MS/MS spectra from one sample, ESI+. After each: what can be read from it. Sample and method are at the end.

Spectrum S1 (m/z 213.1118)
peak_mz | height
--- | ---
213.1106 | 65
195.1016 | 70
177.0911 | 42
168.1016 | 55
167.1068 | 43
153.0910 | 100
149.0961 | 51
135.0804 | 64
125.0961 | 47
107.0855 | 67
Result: Tentative composition C11H17O4+. This scan alone may not settle the call. Estimated probability 0.81. Eluted at 85 s.
Annotated peaks: 107.0855: C8H11+; 167.1068: C10H15O2+ (loss of CH2O2); 177.0911: C11H13O2+ (loss of 2 H2O); 195.1016: C11H15O3+ (loss of H2O); 213.1106: C11H17O4+ precursor

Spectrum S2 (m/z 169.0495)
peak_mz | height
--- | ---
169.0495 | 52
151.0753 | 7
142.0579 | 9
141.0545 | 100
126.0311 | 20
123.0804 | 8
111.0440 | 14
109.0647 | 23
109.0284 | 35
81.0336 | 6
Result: Ion C8H9O4+, likely [M+H]+ of C8H8O4; structure open. Estimated probability 0.82. Eluted at 86 s.
Annotated peaks: 81.0336: C5H5O+ (loss of C3H4O3); 109.0284: C6H5O2+ (loss of C2H4O2); 111.0440: C6H7O2+ (loss of C2H2O2); 141.0545: C7H9O3+ (loss of CO); 169.0495: C8H9O4+ precursor
Chance of each structure for C8H8O4 [M+H]+: 2,6-Dimethoxyquinone, COC1=CC(=O)C=C(OC)C1=O 0.30; 2,5-Dimethoxy-1,4-benzoquinone, COC1=CC(=O)C(OC)=CC1=O 0.17; 4,5-dimethoxycyclohexa-3,5-diene-1,2-dione, COC1=CC(=O)C(=O)C=C1OC 0.09; 3,5-dimethoxycyclohexa-3,5-diene-1,2-dione, COC1=CC(=O)C(=O)C(OC)=C1 0.05; other 0.39

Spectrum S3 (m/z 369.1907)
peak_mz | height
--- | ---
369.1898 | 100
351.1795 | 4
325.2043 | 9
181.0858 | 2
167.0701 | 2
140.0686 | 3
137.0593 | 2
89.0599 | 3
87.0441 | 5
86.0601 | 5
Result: Losses from the precursor: H2O to 351.1795. Small ions: 89.0599 C4H9O2+, 87.0441 C4H7O2+, 86.0601 C4H8NO+. Often a marker: 89.0599 (polyethylene glycol unit); isomers are possible. Formula: undetermined. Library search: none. Eluted at 91 s.

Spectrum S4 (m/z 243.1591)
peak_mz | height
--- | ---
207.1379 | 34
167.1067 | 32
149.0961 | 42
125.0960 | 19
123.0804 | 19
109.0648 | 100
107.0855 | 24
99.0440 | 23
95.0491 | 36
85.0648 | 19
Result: Ion C13H23O4+, likely [M+H]+ of C13H22O4; structure open. Estimated probability 0.85. Eluted at 93 s.
Annotated peaks: 85.0648: C5H9O+; 95.0491: C6H7O+; 99.0440: C5H7O2+; 107.0855: C8H11+; 109.0648: C7H9O+; 167.1067: C10H15O2+ (loss of C3H8O2); 207.1379: C13H19O2+ (loss of 2 H2O)

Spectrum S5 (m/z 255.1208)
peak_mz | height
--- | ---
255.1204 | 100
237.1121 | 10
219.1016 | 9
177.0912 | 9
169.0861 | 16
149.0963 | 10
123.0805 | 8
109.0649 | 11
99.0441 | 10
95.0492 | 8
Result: Ion C11H20NaO5+, likely [M+Na]+ of C11H20O5; structure open. This scan alone may not settle the call. Estimated probability 0.76. Eluted at 94 s.
Annotated peaks: 95.0492: C6H7O+; 99.0441: C5H7O2+; 109.0649: C7H9O+; 169.0861: C9H13O3+ (loss of C2H7NaO2); 177.0912: C11H13O2+ (loss of H7NaO3); 255.1204: C11H20NaO5+ precursor

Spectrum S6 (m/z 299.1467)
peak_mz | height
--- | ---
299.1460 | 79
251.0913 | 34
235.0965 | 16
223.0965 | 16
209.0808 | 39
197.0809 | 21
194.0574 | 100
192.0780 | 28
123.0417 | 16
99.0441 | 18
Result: Ion formula C13H24NaO6+; adduct and structure open. This scan alone may not settle the call. Eluted at 95 s.

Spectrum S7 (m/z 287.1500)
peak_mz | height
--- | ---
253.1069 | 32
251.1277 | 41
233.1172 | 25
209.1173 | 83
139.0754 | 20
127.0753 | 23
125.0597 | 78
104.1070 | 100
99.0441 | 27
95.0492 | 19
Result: Ion C14H23O6+, likely [M+H]+ of C14H22O6; structure open. Estimated probability 0.86. Eluted at 96 s.
Annotated peaks: 95.0492: C6H7O+; 99.0441: C5H7O2+; 125.0597: C7H9O2+; 127.0753: C7H11O2+; 139.0754: C8H11O2+; 209.1173: C12H17O3+ (loss of C2H6O3); 233.1172: C14H17O3+ (loss of 3 H2O); 251.1277: C14H19O4+ (loss of 2 H2O); 253.1069: C13H17O5+ (loss of CH6O)

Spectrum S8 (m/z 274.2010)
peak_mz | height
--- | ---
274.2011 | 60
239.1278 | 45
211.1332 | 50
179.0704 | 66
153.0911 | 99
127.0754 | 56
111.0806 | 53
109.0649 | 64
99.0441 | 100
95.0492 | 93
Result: Tentative composition C14H28NO4+. This scan alone may not settle the call. Estimated probability 0.80. Eluted at 97 s.
Annotated peaks: 95.0492: C6H7O+; 99.0441: C5H7O2+; 109.0649: C7H9O+; 111.0806: C7H11O+; 127.0754: C7H11O2+; 211.1332: C12H19O3+ (loss of C2H9NO); 274.2011: C14H28NO4+ precursor

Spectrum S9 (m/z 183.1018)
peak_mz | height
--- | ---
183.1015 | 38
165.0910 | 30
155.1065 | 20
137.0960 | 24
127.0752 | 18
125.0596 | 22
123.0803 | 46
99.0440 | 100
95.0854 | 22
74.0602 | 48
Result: Ion C10H15O3+, likely [M+H]+ of C10H14O3; structure open. Estimated probability 0.89. Eluted at 110 s.
Annotated peaks: 95.0854: C7H11+ (loss of C3H4O3); 99.0440: C5H7O2+ (loss of C5H8O); 125.0596: C7H9O2+ (loss of C3H6O); 127.0752: C7H11O2+ (loss of C3H4O); 155.1065: C9H15O2+ (loss of CO); 165.0910: C10H13O2+ (loss of H2O); 183.1015: C10H15O3+ precursor

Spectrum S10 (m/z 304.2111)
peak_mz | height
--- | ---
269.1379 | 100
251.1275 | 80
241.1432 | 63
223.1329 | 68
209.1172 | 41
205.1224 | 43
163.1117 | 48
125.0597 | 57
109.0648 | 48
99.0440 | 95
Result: Tentative composition C15H30NO5+. Another ion of the same compound would help confirm this. Estimated probability 0.59. Eluted at 110 s.
Annotated peaks: 99.0440: C5H7O2+; 109.0648: C7H9O+; 125.0597: C7H9O2+; 163.1117: C11H15O+; 205.1224: C13H17O2+ (loss of C2H13NO3); 209.1172: C12H17O3+ (loss of C3H13NO2); 223.1329: C13H19O3+ (loss of C2H11NO2); 241.1432: C13H21O4+ (loss of C2H9NO)

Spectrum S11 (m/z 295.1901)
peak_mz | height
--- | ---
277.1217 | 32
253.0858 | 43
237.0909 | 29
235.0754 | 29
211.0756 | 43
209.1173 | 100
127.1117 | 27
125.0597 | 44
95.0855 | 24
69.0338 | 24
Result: Tentative composition C17H27O4+. Estimated probability 0.81. Eluted at 119 s.
Annotated peaks: 69.0338: C4H5O+; 95.0855: C7H11+; 125.0597: C7H9O2+; 127.1117: C8H15O+; 209.1173: C12H17O3+ (loss of C5H10O)

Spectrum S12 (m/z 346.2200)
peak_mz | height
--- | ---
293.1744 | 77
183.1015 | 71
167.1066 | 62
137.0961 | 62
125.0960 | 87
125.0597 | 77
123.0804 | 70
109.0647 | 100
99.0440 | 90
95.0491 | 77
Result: Ion C17H32NO6+, likely [M+NH4]+ of C17H28O6; structure open. Estimated probability 0.74. Eluted at 120 s.
Annotated peaks: 95.0491: C6H7O+; 99.0440: C5H7O2+; 109.0647: C7H9O+; 125.0597: C7H9O2+; 167.1066: C10H15O2+; 183.1015: C10H15O3+; 293.1744: C17H25O4+ (loss of 2 H2O + NH3)

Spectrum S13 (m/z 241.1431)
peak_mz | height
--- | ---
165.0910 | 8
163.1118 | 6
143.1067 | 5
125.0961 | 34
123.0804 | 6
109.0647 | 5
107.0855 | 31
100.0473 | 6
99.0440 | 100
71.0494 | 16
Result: Ion C13H21O4+, likely [M+H]+ of C13H20O4; structure open. Estimated probability 0.84. Eluted at 121 s.
Annotated peaks: 71.0494: C4H7O+; 99.0440: C5H7O2+; 107.0855: C8H11+; 109.0647: C7H9O+; 143.1067: C8H15O2+ (loss of C5H6O2); 163.1118: C11H15O+ (loss of C2H6O3); 165.0910: C10H13O2+ (loss of C3H8O2)
Chance of each structure for C13H20O4 [M+H]+: 6,6-dimethylundecane-2,5,7,10-tetrone, CC(=O)CCC(=O)C(C)(C)C(=O)CCC(C)=O (in silico) 0.13; tridecane-2,5,9,12-tetrone, CC(=O)CCC(=O)CCCC(=O)CCC(C)=O 0.08; CC12CCC3(OO1)C(C)(C)CCC(=O)C3(C)O2 0.03; other 0.76

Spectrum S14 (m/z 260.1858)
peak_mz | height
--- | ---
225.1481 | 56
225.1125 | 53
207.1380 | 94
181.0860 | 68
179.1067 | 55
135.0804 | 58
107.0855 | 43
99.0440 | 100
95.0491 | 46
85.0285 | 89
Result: Tentative composition C13H26NO4+. Estimated probability 0.82. Eluted at 121 s.
Annotated peaks: 85.0285: C4H5O2+; 95.0491: C6H7O+; 99.0440: C5H7O2+; 107.0855: C8H11+; 179.1067: C11H15O2+ (loss of C2H11NO2); 207.1380: C13H19O2+ (loss of 2 H2O + NH3); 225.1481: C13H21O3+ (loss of H2O + NH3)

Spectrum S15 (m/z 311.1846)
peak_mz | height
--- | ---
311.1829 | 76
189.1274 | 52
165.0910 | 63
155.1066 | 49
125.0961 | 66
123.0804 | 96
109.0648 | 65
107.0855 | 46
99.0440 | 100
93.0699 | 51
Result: Tentative composition C17H27O5+. Estimated probability 0.87. Eluted at 122 s.
Annotated peaks: 93.0699: C7H9+; 99.0440: C5H7O2+; 107.0855: C8H11+; 109.0648: C7H9O+; 155.1066: C9H15O2+; 165.0910: C10H13O2+; 189.1274: C13H17O+; 311.1829: C17H27O5+ precursor

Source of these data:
Source: Homo sapiens
Mass spectrometer: Q Exactive
Sample: material: oral cavity swab; extract: ethanol-water (9:1); time: day 3; method: C18 reverse phase, positive ESI, Q Exactive
Keywords: SEED, untargeted metabolomics, fecal
